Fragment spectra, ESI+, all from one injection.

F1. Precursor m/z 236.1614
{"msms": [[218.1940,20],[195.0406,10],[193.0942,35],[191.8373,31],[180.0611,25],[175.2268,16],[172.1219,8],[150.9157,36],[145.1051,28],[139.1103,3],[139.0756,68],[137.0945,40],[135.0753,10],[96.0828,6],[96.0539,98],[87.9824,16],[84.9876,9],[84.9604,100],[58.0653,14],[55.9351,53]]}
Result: Composition C12H23NNaO2+; not identified further. Another ion of the same compound would help confirm this. Much of the strong signal is not assigned to this ion.

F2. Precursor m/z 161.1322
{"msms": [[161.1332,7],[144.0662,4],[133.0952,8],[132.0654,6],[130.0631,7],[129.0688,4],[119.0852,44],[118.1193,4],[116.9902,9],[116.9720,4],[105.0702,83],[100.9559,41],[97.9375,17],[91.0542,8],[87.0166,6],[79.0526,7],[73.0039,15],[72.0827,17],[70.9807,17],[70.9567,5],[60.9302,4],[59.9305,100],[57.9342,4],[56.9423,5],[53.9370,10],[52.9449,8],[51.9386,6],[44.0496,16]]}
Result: Tentative composition C12H17+. This spectrum alone may not be enough to confirm it. Much of the strong signal is not assigned to this ion.

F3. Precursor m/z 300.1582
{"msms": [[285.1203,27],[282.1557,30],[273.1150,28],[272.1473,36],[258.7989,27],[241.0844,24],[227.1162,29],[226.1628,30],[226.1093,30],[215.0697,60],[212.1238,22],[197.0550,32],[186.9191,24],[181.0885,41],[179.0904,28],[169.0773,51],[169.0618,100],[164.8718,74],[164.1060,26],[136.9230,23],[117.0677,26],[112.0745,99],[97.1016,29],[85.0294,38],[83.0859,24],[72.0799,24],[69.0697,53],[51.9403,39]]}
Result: Tentative composition C18H22NO3+. Much of the strong signal is not assigned to this ion.

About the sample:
Organism: Homo sapiens
MS platform: 6545 Q-TOF LC/MS
Study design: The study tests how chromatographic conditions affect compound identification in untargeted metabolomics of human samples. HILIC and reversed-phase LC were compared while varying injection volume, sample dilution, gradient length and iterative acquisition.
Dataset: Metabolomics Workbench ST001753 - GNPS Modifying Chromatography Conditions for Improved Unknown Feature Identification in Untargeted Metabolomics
